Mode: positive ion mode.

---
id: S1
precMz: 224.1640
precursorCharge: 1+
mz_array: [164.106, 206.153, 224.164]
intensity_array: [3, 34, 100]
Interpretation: Ion C13H22NO2+, likely [M+H]+ of C13H21NO2; structure open. Estimated probability 0.87. Retention 7.1 min.
Peak formulas, by exact mass: 164.106 = C10H14NO+ (loss of C3H8O); 206.153 = C13H20NO+ (loss of H2O); 224.164 = C13H22NO2+ precursor

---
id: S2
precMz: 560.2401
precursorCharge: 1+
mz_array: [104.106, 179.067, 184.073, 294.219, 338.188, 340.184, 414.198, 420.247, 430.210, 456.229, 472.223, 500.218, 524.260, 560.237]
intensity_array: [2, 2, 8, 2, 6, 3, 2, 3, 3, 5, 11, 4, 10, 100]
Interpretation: Mass differences fit HCl to 524.260, C2H4O2 to 500.218. Low-mass fragments fit 104.106 C5H14NO+. No confident formula. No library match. Retention 7.4 min.

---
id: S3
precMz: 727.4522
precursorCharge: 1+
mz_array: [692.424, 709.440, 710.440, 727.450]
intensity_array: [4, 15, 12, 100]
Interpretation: Best ion formula, uncertain: C41H63N2O9+. This scan alone may not settle the call. Retention 7.4 min.

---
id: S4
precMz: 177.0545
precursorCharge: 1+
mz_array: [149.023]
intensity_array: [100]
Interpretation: The ion is C10H9O3+. Estimated probability 0.96. Retention 7.8 min.
Peak formulas, by exact mass: 149.023 = C8H5O3+ (loss of C2H4)
Ranked candidates: Monoethyl phthalate, CCOC(=O)c1ccccc1C(=O)O as [M+H-H2O]+ 30%; 3,4-dihydro-2-benzoxepine-1,5-dione, O=C1CCOC(=O)c2ccccc21 as [M+H]+ 4%; something else 66%

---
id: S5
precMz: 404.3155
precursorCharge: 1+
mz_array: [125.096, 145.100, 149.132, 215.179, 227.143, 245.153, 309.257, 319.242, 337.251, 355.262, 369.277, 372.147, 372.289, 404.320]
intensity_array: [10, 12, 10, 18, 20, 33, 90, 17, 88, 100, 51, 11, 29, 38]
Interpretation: [M+H]+ of C25H41NO3; a weak lead is COC(=O)CCC(C)C1CCC2C3CCC4CC(N)CCC4(C)C3CC(=O)C12C or something close to it. Class: Steroids and steroid derivatives. Estimated probability 0.51. Retention 7.3 min.
Peak formulas, by exact mass: 125.096 = C8H13O+; 145.100 = C11H13+; 149.132 = C11H17+; 215.179 = C16H23+; 245.153 = C16H21O2+; 309.257 = C23H33+ (loss of C2H9NO3); 337.251 = C24H33O+ (loss of CH9NO2); 355.262 = C24H35O2+ (loss of CH7NO); 369.277 = C25H37O2+ (loss of H2O + NH3); 372.289 = C24H38NO2+ (loss of CH4O)
Ranked candidates: COC(=O)CCC(C)C1CCC2C3CCC4CC(N)CCC4(C)C3CC(=O)C12C as [M+H]+ 37%; COC(=O)CCC(C)C1CCC2C3CCC4CCCCC4(C)C3=CC(=O)C12C as [M+NH4]+ 9%; something else 54%

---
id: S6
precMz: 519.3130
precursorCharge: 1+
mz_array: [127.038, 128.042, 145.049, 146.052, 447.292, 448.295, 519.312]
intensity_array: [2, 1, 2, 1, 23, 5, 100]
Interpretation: Ion C24H48NaO10+, likely [M+Na]+ of C24H48O10; structure open. Estimated probability 0.76. Retention 7.2 min.
Peak formulas, by exact mass: 127.038 = C6H7O3+; 145.049 = C6H9O4+; 519.312 = C24H48NaO10+ precursor
Ranked candidates for C24H48O10 [M+Na]+: CCCCCCCOCCOCCOCCOCCOCCOCCOCCOCCC(=O)O 49%; something else 51%

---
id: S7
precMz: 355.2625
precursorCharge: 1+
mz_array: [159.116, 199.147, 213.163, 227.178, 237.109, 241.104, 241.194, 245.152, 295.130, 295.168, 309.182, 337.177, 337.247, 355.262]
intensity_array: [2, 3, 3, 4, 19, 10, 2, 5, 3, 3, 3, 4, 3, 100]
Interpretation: Ion C24H35O2+, likely [M+H-2H2O]+ of C24H38O4; structure open. Retention 7.7 min.

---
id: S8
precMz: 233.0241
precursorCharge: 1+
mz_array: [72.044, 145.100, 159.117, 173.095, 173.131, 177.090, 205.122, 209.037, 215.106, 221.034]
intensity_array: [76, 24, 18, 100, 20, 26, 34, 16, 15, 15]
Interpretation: Likely Diuron, CN(C)C(=O)Nc1ccc(Cl)c(Cl)c1 (C9H10Cl2N2O, [M+H]+). Retention 7.0 min.

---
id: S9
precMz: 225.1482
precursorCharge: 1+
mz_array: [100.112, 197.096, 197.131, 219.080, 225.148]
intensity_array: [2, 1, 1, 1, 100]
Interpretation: The ion is C13H21O3+. This scan alone may not settle the call. Retention 7.4 min.

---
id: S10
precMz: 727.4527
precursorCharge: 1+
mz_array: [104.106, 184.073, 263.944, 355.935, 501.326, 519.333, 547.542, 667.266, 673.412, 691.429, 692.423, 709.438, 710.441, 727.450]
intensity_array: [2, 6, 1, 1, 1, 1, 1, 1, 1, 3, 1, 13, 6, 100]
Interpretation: Mass differences fit H2O to 709.438, 2 H2O to 691.429. Low-mass fragments fit 104.106 C5H14NO+. No confident formula. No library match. Retention 7.9 min.

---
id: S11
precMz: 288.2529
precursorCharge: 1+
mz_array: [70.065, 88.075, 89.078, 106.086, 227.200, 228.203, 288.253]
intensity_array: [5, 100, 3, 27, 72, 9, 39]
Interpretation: [M+H]+ of C16H33NO3; a weak lead is Lauryl diethanolamide, CCCCCCCCCCCC(=O)N(CCO)CCO or something close to it. Class: Fatty Acyls. Estimated probability 0.61. Retention 7.9 min.
Peak formulas, by exact mass: 70.065 = C4H8N+; 88.075 = C4H10NO+; 106.086 = C4H12NO2+; 227.200 = C14H27O2+ (loss of C2H7NO); 288.253 = C16H34NO3+ precursor
Ranked candidates for C16H33NO3 [M+H]+: Lauryl diethanolamide, CCCCCCCCCCCC(=O)N(CCO)CCO 61%; 2-(2-hydroxyethylamino)ethyl dodecanoate, CCCCCCCCCCCC(=O)OCCNCCO 6%; something else 33%

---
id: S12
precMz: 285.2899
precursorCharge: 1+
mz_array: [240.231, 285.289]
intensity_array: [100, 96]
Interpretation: [M+H]+ of C17H36N2O; a weak lead is N-[3-(Dimethylamino)propyl]dodecanamide, CCCCCCCCCCCC(=O)NCCCN(C)C or something close to it. Class: Fatty Acyls. Estimated probability 0.66. Retention 7.5 min.
Peak formulas, by exact mass: 240.231 = C15H30NO+ (loss of C2H7N); 285.289 = C17H37N2O+ precursor
Ranked candidates for C17H36N2O [M+H]+: N-[3-(Dimethylamino)propyl]dodecanamide, CCCCCCCCCCCC(=O)NCCCN(C)C 66%; something else 34%

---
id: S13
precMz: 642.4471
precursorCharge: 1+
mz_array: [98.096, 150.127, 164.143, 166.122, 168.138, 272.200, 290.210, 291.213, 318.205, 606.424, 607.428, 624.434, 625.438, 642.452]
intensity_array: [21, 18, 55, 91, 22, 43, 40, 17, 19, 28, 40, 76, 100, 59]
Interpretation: Mass differences fit H2O to 624.434, 2 H2O to 606.424. Low-mass fragments fit 168.138 C10H18NO+, 166.122 C10H16NO+, 164.143 C11H18N+, 150.127 C10H16N+, 98.096 C6H12N+. No confident formula. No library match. Retention 7.7 min.

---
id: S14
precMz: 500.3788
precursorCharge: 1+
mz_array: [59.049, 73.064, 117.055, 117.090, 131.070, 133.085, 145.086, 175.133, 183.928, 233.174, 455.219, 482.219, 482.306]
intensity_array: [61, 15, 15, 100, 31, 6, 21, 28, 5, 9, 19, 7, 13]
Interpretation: Likely PPG (8), CC(O)COC(C)COC(C)COC(C)COC(C)COC(C)COC(C)COC(C)CO (C24H50O9, [M+NH4]+). Class: Organooxygen compounds. Estimated probability 0.75. Retention 7.1 min.
Peak formulas, by exact mass: 59.049 = C3H7O+; 73.064 = C4H9O+; 117.055 = C5H9O3+; 117.090 = C6H13O2+; 131.070 = C6H11O3+; 133.085 = C6H13O3+; 145.086 = C7H13O3+; 175.133 = C9H19O3+; 233.174 = C12H25O4+
Ranked candidates for C24H50O9 [M+NH4]+: PPG (8), CC(O)COC(C)COC(C)COC(C)COC(C)COC(C)COC(C)COC(C)CO 75%; CC(O)COCC(C)OC(C)(C)OC(C)COCC(C)OC(C)(C)OC(C)COCC(C)O 5%; something else 20%

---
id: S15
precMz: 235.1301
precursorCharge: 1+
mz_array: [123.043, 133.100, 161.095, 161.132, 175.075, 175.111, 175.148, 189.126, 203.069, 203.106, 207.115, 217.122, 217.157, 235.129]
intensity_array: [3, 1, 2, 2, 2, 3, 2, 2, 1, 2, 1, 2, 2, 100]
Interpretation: Best ion formula, uncertain: C12H20NaO3+. Retention 7.5 min.

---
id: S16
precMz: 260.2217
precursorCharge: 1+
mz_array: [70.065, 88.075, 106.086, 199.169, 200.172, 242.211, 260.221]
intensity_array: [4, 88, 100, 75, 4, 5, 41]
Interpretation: Likely N,N-bis(2-hydroxyethyl)decanamide, CCCCCCCCCC(=O)N(CCO)CCO (C14H29NO3, [M+H]+). Class: Fatty Acyls. Estimated probability 0.77. Retention 7.3 min.
Peak formulas, by exact mass: 70.065 = C4H8N+; 88.075 = C4H10NO+; 106.086 = C4H12NO2+ from *N(CCO)CCO; 199.169 = C12H23O2+ (loss of C2H7NO); 242.211 = C14H28NO2+ (loss of H2O); 260.221 = C14H30NO3+ precursor
Ranked candidates for C14H29NO3 [M+H]+: N,N-bis(2-hydroxyethyl)decanamide, CCCCCCCCCC(=O)N(CCO)CCO 77%; something else 23%

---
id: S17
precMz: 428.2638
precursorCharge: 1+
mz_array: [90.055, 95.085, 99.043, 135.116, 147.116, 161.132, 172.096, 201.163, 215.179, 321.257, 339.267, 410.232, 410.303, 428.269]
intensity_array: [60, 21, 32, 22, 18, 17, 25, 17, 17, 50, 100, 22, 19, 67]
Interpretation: Best ion formula, uncertain: C22H38NO7+. This scan alone may not settle the call. Estimated probability 0.81. Retention 7.6 min.
Peak formulas, by exact mass: 90.055 = C3H8NO2+; 95.085 = C7H11+; 99.043 = C5H7O2+; 135.116 = C10H15+; 147.116 = C11H15+; 161.132 = C12H17+; 172.096 = C8H14NO3+; 201.163 = C15H21+; 215.179 = C16H23+

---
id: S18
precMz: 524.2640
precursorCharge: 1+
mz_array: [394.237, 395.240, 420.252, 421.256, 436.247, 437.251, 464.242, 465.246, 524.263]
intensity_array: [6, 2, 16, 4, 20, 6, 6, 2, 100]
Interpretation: Best ion formula, uncertain: C30H38NO7+. Estimated probability 0.69. Retention 6.9 min.
Peak formulas, by exact mass: 394.237 = C25H32NO3+; 420.252 = C27H34NO3+; 436.247 = C27H34NO4+ (loss of C3H4O3); 464.242 = C28H34NO5+ (loss of C2H4O2); 524.263 = C30H38NO7+ precursor

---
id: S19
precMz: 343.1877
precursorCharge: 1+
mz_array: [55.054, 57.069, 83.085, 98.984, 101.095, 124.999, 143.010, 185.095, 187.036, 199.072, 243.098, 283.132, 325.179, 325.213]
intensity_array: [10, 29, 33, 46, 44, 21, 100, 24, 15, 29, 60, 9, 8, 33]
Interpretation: [M+H]+ of C14H31O7P; a weak lead is bis(2-butoxyethyl) 2-hydroxyethyl phosphate, CCCCOCCOP(=O)(OCCO)OCCOCCCC or something close to it. Class: Organic phosphoric acids and derivatives. Estimated probability 0.52. Retention 7.3 min.
Peak formulas, by exact mass: 55.054 = C4H7+; 57.069 = C4H9+; 83.085 = C6H11+; 98.984 = H4O4P+; 101.095 = C6H13O+; 124.999 = C2H6O4P+; 143.010 = C2H8O5P+; 185.095 = C13H13O+; 187.036 = C4H12O6P+; 199.072 = C6H16O5P+; 243.098 = C8H20O6P+
Ranked candidates for C14H31O7P [M+H]+: bis(2-butoxyethyl) 2-hydroxyethyl phosphate, CCCCOCCOP(=O)(OCCO)OCCOCCCC 39%; CCCCOCCOCCOP(=O)(O)OCCOCCCC (in silico) 4%; something else 57%

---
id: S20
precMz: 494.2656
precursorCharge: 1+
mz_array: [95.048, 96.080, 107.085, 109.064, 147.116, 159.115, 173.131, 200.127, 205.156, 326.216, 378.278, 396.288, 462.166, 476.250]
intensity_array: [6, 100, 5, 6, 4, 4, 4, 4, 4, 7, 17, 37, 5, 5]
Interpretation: Mass differences fit H3PO4 to 396.288. Low-mass fragments fit 109.064 C7H9O+, 96.080 C6H10N+, 95.048 C6H7O+. No confident formula. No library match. Retention 6.8 min.

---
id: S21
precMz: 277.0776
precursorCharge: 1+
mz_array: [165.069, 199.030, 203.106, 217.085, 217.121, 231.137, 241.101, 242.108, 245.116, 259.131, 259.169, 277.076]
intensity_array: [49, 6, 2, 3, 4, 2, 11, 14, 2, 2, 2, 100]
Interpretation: Tentatively (2-Chlorophenyl)diphenylmethanol, OC(c1ccccc1)(c1ccccc1)c1ccccc1Cl (C19H15ClO, [M+H-H2O]+). Class: Triphenyl compounds. Estimated probability 0.68. Retention 6.8 min.
Peak formulas, by exact mass: 165.069 = C13H9+; 199.030 = C13H8Cl+ (loss of C6H6); 241.101 = C19H13+ (loss of HCl); 242.108 = C19H14+•; 277.076 = C19H14Cl+ precursor
Ranked candidates: (2-Chlorophenyl)diphenylmethanol, OC(c1ccccc1)(c1ccccc1)c1ccccc1Cl as [M+H-H2O]+ 68%; (4-chlorophenyl)-diphenylmethanol, OC(c1ccccc1)(c1ccccc1)c1ccc(Cl)cc1 as [M+H-H2O]+ 7%; 9-(2-chlorophenyl)-9H-fluorene, Clc1ccccc1C1c2ccccc2-c2ccccc21 as [M+H]+ 7%; something else 18%

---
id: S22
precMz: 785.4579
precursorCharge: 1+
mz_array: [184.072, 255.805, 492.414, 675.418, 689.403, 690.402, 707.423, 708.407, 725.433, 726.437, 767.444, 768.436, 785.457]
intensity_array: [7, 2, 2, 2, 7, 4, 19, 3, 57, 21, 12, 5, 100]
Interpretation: Mass differences fit H2O to 767.444, C2H4O2 to 725.433. No confident formula. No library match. Retention 7.8 min.

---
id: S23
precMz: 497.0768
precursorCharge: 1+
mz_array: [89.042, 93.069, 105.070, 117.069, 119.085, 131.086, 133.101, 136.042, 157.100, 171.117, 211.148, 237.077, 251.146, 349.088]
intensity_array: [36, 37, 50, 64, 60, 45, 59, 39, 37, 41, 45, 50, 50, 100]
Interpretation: Low-mass fragments fit 171.117 C13H15+, 157.100 C12H13+, 133.101 C10H13+, 131.086 C10H11+, 119.085 C9H11+, 117.069 C9H9+, 105.070 C8H9+, 93.069 C7H9+. No confident formula. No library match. Retention 7.2 min.

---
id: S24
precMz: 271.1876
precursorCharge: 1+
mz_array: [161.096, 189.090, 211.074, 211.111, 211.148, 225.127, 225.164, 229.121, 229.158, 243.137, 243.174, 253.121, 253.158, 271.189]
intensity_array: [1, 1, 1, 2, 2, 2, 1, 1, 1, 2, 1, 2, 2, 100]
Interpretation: No confident formula. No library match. Retention 7.3 min.

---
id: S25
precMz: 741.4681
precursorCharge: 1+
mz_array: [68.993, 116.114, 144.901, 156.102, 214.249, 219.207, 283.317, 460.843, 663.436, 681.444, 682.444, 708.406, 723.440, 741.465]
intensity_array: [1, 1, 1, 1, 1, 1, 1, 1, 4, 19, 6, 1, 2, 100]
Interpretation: Mass differences fit C2H4O2 to 681.444. Low-mass fragments fit 156.102 C8H14NO2+. No confident formula. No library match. Retention 8.0 min.

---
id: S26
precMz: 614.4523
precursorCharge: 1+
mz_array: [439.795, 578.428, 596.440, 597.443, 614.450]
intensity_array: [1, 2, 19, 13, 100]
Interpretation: Best ion formula, uncertain: C36H60N3O5+. Estimated probability 0.83. Retention 7.3 min.
Peak formulas, by exact mass: 578.428 = C36H56N3O3+ (loss of 2 H2O); 596.440 = C36H58N3O4+ (loss of H2O); 614.450 = C36H60N3O5+ precursor

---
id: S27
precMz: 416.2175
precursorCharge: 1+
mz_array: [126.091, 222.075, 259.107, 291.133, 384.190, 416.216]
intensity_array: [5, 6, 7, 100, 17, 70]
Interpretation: Ion C22H30N3O5+, likely [M+H]+ of C22H29N3O5; structure open. Estimated probability 0.85. Retention 7.6 min.
Peak formulas, by exact mass: 126.091 = C7H12NO+; 222.075 = C11H12NO4+; 259.107 = C14H15N2O3+; 291.133 = C15H19N2O4+; 384.190 = C21H26N3O4+ (loss of CH4O); 416.216 = C22H30N3O5+ precursor

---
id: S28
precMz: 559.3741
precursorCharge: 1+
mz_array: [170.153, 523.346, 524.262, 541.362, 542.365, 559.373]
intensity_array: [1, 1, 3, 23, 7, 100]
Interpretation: Best ion formula, uncertain: C32H51N2O6+. Estimated probability 0.57. Retention 6.9 min.
Peak formulas, by exact mass: 170.153 = C10H20NO+; 541.362 = C32H49N2O5+ (loss of H2O); 559.373 = C32H51N2O6+ precursor
Ranked candidates for C32H50N2O6 [M+H]+: CC1CC(C)CC(C)C(O)C(C#N)=CC=CCC(C2CCCC2C(=O)N2CCOCC2)OC(=O)CC(O)C(C)C1 12%; CC1(C)CC(C(CC(=O)O)NC(=O)CON=C2C=C3CCC4C(CCC5(C)C4CCC5(C)O)C3(C)CC2)CCO1 4%; something else 84%

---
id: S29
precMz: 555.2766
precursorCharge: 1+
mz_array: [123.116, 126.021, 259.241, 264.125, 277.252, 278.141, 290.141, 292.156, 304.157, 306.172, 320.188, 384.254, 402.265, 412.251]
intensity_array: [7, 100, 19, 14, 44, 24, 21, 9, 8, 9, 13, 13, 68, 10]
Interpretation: Ion C24H47N2O8S2+, likely [M+H]+ of C24H46N2O8S2; structure open. Estimated probability 0.74. Retention 6.8 min.
Peak formulas, by exact mass: 123.116 = C9H15+; 126.021 = C2H8NO3S+; 259.241 = C19H31+; 264.125 = C11H22NO4S+; 277.252 = C19H33O+; 278.141 = C12H24NO4S+; 290.141 = C13H24NO4S+; 292.156 = C13H26NO4S+; 304.157 = C14H26NO4S+; 306.172 = C14H28NO4S+; 320.188 = C15H30NO4S+; 384.254 = C21H38NO3S+; 402.265 = C21H40NO4S+; 412.251 = C22H38NO4S+

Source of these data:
Source given for the study: environmental samples
Mass spectrometer: LTQ Orbitrap Elite
Preparation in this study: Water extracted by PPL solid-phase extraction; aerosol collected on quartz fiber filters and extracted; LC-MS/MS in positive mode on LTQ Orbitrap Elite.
Setting: surf zone
Method: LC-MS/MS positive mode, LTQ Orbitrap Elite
Extract: PPL solid-phase extraction
Latitude and longitude as deposited: 32.54 N, 117.13 W
Site: Border Field
Material: seawater or river water
Project: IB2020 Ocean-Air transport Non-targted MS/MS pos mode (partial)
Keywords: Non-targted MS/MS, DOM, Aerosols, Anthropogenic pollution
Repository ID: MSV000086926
